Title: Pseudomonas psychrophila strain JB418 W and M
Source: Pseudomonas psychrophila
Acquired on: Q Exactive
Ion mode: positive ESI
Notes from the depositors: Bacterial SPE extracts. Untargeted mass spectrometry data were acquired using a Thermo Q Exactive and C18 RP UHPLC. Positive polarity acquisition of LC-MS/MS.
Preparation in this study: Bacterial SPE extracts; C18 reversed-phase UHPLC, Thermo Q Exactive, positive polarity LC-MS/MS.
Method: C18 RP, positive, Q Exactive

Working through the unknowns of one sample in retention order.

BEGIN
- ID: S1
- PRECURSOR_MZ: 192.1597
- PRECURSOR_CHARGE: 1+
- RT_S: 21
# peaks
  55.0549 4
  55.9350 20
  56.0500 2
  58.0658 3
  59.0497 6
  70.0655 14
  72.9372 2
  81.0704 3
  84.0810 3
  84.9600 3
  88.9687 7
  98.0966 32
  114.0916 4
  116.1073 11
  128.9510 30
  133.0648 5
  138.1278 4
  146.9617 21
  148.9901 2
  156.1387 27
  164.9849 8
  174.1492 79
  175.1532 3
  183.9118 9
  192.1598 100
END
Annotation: [M+H]+ of C9H21NO3, probably Triisopropanolamine, CC(O)CN(CC(C)O)CC(C)O. Likely class: Organonitrogen compounds.
Ranked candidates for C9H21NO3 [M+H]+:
- Triisopropanolamine, CC(O)CN(CC(C)O)CC(C)O: 83%
- not listed: 17%
Peak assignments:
- 192.1598 C9H22NO3+ (precursor)
- 174.1492 C9H20NO2+
- 156.1387 C9H18NO+
- 138.1278 C9H16N+
- 116.1073 C6H14NO+
- 114.0916 C6H12NO+
- 98.0966 C6H12N+
- 81.0704 C6H9+
- 70.0655 C4H8N+
- 59.0497 C3H7O+
- 58.0658 C3H8N+
- 55.0549 C4H7+

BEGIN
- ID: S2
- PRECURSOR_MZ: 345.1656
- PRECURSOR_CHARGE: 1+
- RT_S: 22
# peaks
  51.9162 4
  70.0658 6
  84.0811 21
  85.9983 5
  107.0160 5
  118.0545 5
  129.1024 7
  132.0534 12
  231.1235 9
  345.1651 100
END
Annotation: Fragments with one fitting formula: 129.1024 C6H13N2O+, 84.0811 C5H10N+.

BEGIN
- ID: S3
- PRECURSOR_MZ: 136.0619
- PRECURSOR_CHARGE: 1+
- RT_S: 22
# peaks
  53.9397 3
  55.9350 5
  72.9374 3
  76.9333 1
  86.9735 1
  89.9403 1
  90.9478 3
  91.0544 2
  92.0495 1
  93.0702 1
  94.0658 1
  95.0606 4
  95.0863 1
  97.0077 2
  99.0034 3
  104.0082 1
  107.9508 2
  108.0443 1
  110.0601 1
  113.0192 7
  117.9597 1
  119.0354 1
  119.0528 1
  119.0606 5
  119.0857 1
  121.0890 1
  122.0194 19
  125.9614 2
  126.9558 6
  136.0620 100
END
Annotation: Tentative composition C5H6N5+.

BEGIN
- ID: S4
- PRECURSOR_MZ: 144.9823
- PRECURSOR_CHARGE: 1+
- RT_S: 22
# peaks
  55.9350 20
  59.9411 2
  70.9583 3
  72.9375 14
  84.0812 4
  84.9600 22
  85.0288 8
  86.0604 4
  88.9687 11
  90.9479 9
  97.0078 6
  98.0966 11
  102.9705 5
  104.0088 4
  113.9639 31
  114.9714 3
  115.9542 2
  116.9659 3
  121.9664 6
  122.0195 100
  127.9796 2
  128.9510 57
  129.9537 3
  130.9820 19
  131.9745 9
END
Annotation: Likely inorganic or metal-containing ion.

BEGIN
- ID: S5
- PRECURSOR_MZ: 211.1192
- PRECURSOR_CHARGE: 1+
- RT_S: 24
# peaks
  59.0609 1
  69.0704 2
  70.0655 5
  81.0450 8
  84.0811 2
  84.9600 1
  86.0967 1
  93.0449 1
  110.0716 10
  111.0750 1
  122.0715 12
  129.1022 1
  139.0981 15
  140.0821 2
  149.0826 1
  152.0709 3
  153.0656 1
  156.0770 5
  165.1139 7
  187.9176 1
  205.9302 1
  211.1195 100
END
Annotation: C9H15N4O2+; most likely C9H14N4O2 as [M+H]+. No structure assigned.
Ranked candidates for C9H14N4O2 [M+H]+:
- Cc1ncc(CNC(=O)C(C)O)c(N)n1 (in silico): 19%
- not listed: 81%
Peak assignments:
- 211.1195 C9H15N4O2+ (precursor)
- 165.1139 C8H13N4+
- 156.0770 C6H10N3O2+
- 153.0656 C7H9N2O2+
- 152.0709 C8H10NO2+
- 149.0826 C7H9N4+
- 140.0821 C6H10N3O+
- 139.0981 C6H11N4+
- 129.1022 C6H13N2O+
- 122.0715 C6H8N3+
- 110.0716 C5H8N3+
- 93.0449 C5H5N2+
- 86.0967 C5H12N+
- 84.0811 C5H10N+
- 81.0450 C4H5N2+
- 70.0655 C4H8N+
- 69.0704 C5H9+
- 59.0609 C2H7N2+

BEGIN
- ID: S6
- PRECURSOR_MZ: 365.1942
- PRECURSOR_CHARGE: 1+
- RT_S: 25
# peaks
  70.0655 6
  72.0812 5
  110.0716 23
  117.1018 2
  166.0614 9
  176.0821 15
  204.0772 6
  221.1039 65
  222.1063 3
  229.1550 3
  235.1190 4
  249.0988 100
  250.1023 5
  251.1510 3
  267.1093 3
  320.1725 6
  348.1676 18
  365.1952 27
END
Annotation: C16H25N6O4+; most likely C16H24N6O4 as [M+H]+. No structure assigned.
Ranked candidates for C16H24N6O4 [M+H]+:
- CC(C)C(NC(=O)C(Cc1cnc[nH]1)NC(=O)C1CCC(=O)N1)C(N)=O: 27%
- not listed: 73%
Peak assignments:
- 365.1952 C16H25N6O4+ (precursor)
- 348.1676 C16H22N5O4+
- 320.1725 C15H22N5O3+
- 249.0988 C11H13N4O3+
- 221.1039 C10H13N4O2+
- 204.0772 C10H10N3O2+
- 176.0821 C9H10N3O+
- 166.0614 C7H8N3O2+
- 110.0716 C5H8N3+
- 72.0812 C4H10N+
- 70.0655 C4H8N+

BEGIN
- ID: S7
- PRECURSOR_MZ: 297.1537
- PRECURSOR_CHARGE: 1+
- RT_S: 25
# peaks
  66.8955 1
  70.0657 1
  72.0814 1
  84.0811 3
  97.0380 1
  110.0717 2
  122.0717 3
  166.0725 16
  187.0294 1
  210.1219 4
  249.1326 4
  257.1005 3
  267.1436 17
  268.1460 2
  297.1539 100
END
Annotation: Neutral losses: CH2O to 267.1436. Fragments with one fitting formula: 110.0717 C5H8N3+, 84.0811 C5H10N+, 70.0657 C4H8N+.

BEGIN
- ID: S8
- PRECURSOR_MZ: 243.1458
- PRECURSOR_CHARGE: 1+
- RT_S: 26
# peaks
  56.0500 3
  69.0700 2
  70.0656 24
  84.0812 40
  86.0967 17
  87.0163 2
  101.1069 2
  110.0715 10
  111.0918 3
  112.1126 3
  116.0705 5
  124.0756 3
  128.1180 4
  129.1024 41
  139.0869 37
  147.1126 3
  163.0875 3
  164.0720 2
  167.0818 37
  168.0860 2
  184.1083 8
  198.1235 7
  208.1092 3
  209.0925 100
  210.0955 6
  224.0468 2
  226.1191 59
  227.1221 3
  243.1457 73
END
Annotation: Ion formula C10H19N4O3+; adduct and structure open. Likely class: Carboxylic acids and derivatives.
Ranked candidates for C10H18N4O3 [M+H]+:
- 2-amino-N-(2-oxoazepan-3-yl)butanediamide, NC(=O)CC(N)C(=O)NC1CCCCNC1=O: 29%
- 2-[5-(4-aminobutyl)-3,6-dioxopiperazin-2-yl]acetamide, NCCCCC1NC(=O)C(CC(N)=O)NC1=O (in silico): 3%
- not listed: 68%
Peak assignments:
- 243.1457 C10H19N4O3+ (precursor)
- 226.1191 C10H16N3O3+
- 198.1235 C9H16N3O2+
- 184.1083 C8H14N3O2+
- 167.0818 C8H11N2O2+
- 139.0869 C7H11N2O+
- 129.1024 C6H13N2O+
- 116.0705 C5H10NO2+
- 110.0715 C5H8N3+
- 86.0967 C5H12N+
- 84.0812 C5H10N+
- 70.0656 C4H8N+

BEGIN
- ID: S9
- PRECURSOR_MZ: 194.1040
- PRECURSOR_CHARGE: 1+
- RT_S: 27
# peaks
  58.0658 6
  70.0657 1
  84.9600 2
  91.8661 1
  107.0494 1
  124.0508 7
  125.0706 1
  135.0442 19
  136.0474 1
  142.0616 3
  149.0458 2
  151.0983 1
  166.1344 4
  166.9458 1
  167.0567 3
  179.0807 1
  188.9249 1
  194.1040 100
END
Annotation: C8H12N5O+; most likely C8H11N5O as [M+H]+. No structure assigned.

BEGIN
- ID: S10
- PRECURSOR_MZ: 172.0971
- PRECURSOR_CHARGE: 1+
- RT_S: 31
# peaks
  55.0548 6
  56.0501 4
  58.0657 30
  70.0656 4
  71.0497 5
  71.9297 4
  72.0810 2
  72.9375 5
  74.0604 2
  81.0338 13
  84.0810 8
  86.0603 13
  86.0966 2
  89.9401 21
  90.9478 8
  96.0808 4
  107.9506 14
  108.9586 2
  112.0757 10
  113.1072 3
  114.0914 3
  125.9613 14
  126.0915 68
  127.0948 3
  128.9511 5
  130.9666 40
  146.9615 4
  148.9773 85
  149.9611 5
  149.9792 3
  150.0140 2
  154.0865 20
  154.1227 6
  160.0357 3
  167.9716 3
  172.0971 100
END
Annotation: Ion formula C8H14NO3+; adduct and structure open.

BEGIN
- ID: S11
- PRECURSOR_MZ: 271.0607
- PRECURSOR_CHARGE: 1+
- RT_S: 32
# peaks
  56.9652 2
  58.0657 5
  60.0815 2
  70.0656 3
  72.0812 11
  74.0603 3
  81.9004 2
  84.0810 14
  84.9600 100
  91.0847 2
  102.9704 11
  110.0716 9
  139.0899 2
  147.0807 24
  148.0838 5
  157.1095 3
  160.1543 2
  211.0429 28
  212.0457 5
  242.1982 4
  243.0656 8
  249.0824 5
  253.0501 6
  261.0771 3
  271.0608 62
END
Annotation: Fragments with one fitting formula: 110.0716 C5H8N3+, 84.0810 C5H10N+, 72.0812 C4H10N+.

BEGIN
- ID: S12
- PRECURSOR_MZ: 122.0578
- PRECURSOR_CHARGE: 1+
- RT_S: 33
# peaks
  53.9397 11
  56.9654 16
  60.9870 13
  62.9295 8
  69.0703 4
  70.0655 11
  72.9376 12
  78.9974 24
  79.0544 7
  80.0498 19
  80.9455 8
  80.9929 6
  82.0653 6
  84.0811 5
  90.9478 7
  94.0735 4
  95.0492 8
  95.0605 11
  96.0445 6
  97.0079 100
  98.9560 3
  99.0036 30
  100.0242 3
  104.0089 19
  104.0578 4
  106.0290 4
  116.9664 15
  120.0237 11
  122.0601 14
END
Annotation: Fragments with one fitting formula: 82.0653 C5H8N+, 80.0498 C5H6N+, 70.0655 C4H8N+.

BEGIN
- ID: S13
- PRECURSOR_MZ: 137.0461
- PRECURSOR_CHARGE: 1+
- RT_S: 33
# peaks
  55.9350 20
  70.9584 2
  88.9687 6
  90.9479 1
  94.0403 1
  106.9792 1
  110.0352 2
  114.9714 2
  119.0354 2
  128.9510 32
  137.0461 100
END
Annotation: Ion formula C5H5N4O+; adduct and structure open. A better scan would help confirm this.

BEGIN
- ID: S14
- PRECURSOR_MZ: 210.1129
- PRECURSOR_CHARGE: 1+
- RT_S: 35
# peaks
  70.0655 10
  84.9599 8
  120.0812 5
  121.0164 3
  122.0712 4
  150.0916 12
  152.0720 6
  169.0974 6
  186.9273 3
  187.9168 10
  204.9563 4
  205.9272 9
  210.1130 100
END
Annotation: C11H16NO3+; most likely C11H15NO3 as [M+H]+. No structure assigned.

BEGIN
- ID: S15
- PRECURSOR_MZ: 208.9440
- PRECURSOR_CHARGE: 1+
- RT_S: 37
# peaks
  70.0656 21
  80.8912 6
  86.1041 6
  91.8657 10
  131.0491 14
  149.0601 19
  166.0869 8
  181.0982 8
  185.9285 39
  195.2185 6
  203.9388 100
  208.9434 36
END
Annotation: Likely inorganic or metal-containing ion.
